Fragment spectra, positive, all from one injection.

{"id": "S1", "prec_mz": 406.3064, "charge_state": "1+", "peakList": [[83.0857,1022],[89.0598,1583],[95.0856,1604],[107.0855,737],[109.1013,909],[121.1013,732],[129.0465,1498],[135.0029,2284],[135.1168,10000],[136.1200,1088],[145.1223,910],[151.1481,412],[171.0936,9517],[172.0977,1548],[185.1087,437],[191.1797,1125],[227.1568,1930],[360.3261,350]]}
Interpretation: Candidate ion formulas, none certain: C21H45NO4P+ (score 0.23, explains 81%). Fragments with one fitting formula: 135.1168 C10H15+, 95.0856 C7H11+, 89.0598 C4H9O2+. Possible markers: 89.0598 (polyethylene glycol unit). Observed at 714 s.

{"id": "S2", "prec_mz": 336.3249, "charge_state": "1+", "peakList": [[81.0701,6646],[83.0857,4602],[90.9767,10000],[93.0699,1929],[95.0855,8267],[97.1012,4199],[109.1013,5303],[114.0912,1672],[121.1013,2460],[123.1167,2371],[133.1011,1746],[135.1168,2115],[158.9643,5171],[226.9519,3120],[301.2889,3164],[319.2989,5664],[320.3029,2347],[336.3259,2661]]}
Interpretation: The ion is C22H42NO+. Estimated probability 0.97. Observed at 714 s.

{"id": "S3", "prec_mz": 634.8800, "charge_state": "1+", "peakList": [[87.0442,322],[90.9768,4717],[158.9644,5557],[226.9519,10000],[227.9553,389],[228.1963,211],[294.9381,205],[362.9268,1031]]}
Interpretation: Likely inorganic or metal-containing ion. Estimated probability 0.80. Observed at 727 s.

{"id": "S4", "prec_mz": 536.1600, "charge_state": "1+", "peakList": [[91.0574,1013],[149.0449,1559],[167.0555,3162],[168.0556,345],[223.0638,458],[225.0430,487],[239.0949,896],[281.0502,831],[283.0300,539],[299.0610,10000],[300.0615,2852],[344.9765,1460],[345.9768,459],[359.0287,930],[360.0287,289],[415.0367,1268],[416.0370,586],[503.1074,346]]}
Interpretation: Likely siloxane background ion. Estimated probability 0.95. Observed at 714 s.

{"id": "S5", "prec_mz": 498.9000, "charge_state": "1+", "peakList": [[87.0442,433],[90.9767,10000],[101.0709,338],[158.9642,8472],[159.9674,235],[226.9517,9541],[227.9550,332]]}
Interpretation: Likely salt cluster ion: C7H3O10F6Na6+. Estimated probability 0.96. Observed at 712 s.

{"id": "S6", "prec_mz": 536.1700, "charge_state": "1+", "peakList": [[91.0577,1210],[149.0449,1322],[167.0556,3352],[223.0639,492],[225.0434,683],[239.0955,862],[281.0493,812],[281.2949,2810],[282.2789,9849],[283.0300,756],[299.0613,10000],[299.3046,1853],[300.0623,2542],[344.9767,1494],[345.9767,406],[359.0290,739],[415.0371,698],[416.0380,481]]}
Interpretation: Likely siloxane background ion. Estimated probability 0.95. Observed at 720 s.

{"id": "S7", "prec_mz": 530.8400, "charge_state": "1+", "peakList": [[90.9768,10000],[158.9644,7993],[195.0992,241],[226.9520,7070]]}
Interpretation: Likely salt cluster ion: C5H9O12Cl2Na7K+. Estimated probability 0.85. Observed at 726 s.

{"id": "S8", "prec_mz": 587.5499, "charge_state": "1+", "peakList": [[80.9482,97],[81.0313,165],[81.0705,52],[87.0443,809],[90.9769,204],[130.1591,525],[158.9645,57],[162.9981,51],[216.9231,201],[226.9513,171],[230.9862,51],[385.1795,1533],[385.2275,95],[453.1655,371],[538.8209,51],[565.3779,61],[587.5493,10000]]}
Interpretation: Fragments with one fitting formula: 130.1591 C8H20N+, 87.0443 C4H7O2+. Observed at 715 s.

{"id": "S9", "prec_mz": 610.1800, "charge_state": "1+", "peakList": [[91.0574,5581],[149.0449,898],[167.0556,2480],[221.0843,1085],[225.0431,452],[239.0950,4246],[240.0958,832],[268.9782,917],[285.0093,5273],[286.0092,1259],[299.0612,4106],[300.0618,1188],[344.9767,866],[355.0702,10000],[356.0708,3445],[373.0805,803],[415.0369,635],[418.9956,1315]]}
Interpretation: Likely siloxane background ion. Estimated probability 0.95. Observed at 713 s.

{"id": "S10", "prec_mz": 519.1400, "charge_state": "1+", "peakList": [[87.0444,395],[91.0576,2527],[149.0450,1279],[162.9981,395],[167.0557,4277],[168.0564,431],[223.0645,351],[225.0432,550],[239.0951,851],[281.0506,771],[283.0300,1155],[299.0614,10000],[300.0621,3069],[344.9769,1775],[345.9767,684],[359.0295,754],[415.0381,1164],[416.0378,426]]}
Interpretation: Likely siloxane background ion. Estimated probability 0.95. Observed at 716 s.

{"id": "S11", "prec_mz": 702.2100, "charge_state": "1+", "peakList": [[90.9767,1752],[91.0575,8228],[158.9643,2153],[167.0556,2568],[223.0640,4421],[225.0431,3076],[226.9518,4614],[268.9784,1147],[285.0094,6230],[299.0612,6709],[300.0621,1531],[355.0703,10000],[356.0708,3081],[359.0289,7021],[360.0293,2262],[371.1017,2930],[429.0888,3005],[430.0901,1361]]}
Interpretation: Likely siloxane background ion. Estimated probability 0.95. Observed at 720 s.

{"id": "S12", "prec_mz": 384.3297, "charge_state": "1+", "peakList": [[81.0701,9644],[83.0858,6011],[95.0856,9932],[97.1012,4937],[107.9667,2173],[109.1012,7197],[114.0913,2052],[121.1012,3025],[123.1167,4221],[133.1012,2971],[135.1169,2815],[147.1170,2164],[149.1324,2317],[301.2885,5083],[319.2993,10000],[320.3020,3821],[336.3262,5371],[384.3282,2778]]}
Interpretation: C23H46NOS+; most likely C23H45NOS as [M+H]+. No structure assigned. Estimated probability 0.84. Observed at 720 s.

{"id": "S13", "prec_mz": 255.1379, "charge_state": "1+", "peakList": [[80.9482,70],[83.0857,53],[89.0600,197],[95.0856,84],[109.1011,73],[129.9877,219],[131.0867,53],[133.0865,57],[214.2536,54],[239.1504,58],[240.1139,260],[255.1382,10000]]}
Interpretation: Fragments with one fitting formula: 109.1011 C8H13+, 95.0856 C7H11+, 89.0600 C4H9O2+. Possible markers: 89.0600 (polyethylene glycol unit). Observed at 718 s.

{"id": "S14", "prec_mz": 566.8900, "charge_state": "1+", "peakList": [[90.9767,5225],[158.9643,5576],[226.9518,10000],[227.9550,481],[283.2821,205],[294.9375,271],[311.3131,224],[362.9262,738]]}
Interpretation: Likely inorganic or metal-containing ion. Estimated probability 0.80. Observed at 724 s.

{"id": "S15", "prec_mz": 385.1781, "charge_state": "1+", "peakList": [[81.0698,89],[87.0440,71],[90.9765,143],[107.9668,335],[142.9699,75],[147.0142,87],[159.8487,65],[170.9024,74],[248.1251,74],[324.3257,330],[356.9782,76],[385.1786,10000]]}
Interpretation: Fragments with one fitting formula: 87.0440 C4H7O2+, 81.0698 C6H9+. Observed at 713 s.

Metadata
Source given for the study: environmental samples
MS platform: Q Exactive
Preparation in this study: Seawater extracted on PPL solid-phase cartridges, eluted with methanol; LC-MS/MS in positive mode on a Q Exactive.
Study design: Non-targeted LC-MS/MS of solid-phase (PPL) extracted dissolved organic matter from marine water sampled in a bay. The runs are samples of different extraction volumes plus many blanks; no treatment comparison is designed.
Run details: extract: PPL solid-phase extraction; method: positive mode; material: seawater dissolved organic matter
Dataset: Marine DOM Hawaii K-Bay Survey
